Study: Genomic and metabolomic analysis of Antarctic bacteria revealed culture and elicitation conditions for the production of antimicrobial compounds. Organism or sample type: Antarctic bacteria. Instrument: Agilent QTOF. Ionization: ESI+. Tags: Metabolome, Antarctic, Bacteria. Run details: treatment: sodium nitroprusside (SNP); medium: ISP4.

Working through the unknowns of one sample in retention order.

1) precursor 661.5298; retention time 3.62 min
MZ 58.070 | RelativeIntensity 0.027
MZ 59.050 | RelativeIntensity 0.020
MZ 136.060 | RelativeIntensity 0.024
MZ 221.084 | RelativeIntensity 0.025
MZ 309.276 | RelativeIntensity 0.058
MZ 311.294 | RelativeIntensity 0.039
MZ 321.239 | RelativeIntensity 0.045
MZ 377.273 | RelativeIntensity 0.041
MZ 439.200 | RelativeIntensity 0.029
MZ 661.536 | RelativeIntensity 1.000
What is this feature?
Tentative composition C39H74NaO6+. A better scan would help confirm this. Confidence 0.72.
Annotated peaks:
  661.536: C39H74NaO6+ (precursor)
  311.294: C20H39O2+
  59.050: C3H7O+

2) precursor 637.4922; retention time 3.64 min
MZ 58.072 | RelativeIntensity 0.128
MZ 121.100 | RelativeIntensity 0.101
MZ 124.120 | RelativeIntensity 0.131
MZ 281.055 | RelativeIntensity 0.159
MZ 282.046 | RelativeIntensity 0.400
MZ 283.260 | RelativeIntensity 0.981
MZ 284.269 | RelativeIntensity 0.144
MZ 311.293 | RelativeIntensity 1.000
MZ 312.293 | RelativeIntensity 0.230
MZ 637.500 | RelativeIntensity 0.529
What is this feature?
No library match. No confident formula.

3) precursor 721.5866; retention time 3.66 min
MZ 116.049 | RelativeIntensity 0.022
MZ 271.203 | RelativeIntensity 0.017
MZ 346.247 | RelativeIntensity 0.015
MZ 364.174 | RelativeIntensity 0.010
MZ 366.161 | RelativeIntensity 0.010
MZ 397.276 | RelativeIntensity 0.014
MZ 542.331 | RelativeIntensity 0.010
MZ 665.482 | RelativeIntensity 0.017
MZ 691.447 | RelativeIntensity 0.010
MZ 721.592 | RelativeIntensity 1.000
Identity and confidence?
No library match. No confident formula. Low-mass fragments fit 116.049 C8H6N+.

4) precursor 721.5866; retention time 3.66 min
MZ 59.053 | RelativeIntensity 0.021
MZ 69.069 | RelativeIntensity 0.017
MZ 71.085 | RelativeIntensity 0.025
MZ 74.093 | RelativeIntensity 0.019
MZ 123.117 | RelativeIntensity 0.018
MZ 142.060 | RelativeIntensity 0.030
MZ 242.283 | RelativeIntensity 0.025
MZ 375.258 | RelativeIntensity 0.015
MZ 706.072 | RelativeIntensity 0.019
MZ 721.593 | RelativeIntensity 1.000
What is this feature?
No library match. No confident formula. Low-mass fragments fit 123.117 C9H15+, 71.085 C5H11+, 69.069 C5H9+.

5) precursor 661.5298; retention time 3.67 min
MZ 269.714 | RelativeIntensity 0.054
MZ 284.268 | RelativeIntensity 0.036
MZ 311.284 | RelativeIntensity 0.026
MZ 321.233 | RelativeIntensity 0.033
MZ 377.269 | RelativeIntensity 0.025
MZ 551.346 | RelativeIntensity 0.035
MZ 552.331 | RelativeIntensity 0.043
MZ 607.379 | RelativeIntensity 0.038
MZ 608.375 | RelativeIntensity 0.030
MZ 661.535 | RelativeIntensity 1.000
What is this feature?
Tentative composition C39H74NaO6+. A better scan would help confirm this.

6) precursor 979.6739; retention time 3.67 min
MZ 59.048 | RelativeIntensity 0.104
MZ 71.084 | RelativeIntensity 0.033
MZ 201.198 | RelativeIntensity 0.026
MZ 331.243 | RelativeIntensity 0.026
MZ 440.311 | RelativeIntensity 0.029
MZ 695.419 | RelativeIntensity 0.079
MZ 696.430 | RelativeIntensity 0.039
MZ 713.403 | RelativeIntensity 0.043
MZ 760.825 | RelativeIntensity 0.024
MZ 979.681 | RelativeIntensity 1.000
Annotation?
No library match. No confident formula. Low-mass fragments fit 71.084 C5H11+, 59.048 C3H7O+.

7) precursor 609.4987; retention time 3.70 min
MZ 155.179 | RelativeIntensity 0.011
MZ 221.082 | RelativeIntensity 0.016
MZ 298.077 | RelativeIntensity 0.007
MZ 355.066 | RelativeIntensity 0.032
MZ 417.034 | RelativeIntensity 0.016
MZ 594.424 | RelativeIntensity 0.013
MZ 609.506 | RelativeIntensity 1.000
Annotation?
Reads as siloxane background ion. A better scan would help confirm this. Confidence 0.93.

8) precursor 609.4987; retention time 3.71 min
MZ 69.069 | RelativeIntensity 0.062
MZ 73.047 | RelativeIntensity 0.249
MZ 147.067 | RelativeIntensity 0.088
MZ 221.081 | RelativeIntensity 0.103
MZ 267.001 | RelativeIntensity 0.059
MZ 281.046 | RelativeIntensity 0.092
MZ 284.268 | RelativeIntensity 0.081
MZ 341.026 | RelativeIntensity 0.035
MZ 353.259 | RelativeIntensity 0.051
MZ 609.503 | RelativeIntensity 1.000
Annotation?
Reads as siloxane background ion. A better scan would help confirm this. Confidence 0.93.

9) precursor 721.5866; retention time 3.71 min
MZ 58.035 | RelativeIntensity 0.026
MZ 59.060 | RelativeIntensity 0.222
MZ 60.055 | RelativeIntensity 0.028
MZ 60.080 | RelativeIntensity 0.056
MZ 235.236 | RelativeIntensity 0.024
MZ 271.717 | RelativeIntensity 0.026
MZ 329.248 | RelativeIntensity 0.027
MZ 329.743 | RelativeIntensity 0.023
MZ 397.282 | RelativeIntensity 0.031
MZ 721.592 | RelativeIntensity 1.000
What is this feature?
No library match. No confident formula. Low-mass fragments fit 60.080 C3H10N+, 59.060 C2H7N2+.

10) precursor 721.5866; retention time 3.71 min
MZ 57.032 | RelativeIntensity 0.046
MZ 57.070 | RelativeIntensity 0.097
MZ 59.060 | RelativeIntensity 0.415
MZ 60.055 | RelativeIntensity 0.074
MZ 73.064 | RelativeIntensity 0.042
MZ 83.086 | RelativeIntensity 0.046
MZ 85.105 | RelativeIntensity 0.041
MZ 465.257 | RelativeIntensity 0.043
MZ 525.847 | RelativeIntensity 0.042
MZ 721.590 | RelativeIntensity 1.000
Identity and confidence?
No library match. No confident formula. Low-mass fragments fit 83.086 C6H11+, 59.060 C2H7N2+, 57.070 C4H9+, 57.032 C3H5O+.

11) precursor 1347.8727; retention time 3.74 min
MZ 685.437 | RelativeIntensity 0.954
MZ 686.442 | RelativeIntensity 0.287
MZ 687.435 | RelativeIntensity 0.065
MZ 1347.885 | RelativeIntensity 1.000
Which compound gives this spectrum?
Ion formula C84H126NaO8P2+; adduct and structure open. This ion alone may not settle the call. Much of the strong signal is not assigned to this ion.

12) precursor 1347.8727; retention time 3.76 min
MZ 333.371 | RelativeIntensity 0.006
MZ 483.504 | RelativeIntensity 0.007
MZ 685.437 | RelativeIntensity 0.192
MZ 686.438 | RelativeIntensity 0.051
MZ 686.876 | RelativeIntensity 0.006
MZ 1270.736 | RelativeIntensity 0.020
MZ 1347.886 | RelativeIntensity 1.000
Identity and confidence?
Ion formula C84H126NaO8P2+; adduct and structure open. This ion alone may not settle the call.

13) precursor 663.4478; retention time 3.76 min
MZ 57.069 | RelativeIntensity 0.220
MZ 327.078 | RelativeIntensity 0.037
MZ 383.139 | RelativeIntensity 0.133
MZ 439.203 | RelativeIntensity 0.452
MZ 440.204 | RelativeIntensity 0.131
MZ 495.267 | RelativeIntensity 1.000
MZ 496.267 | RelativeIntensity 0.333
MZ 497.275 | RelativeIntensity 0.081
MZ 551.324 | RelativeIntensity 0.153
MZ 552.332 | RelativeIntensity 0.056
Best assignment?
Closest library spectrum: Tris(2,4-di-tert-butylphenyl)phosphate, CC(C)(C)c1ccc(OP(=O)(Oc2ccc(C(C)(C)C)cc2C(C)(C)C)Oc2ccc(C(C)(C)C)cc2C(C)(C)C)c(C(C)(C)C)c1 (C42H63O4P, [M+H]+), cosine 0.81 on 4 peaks; too weak to name it. No confident formula. Low-mass fragments fit 57.069 C4H9+.

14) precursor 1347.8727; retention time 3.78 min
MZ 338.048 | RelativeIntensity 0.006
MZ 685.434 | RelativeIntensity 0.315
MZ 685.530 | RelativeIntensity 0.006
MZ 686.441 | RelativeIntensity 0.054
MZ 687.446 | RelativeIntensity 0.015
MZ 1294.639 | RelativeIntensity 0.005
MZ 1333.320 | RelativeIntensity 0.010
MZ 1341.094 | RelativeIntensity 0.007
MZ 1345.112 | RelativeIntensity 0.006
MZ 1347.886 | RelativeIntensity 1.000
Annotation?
Ion formula C84H126NaO8P2+; adduct and structure open. This ion alone may not settle the call.

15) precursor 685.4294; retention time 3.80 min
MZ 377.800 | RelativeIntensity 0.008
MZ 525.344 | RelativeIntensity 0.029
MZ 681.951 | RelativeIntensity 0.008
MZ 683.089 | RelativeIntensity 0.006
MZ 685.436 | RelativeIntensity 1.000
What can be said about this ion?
[M+Na]+ of C42H63O4P, probably Tris(2,4-di-tert-butylphenyl)phosphate, CC(C)(C)c1ccc(OP(=O)(Oc2ccc(C(C)(C)C)cc2C(C)(C)C)Oc2ccc(C(C)(C)C)cc2C(C)(C)C)c(C(C)(C)C)c1. This ion alone may not settle the call. Confidence 0.82.
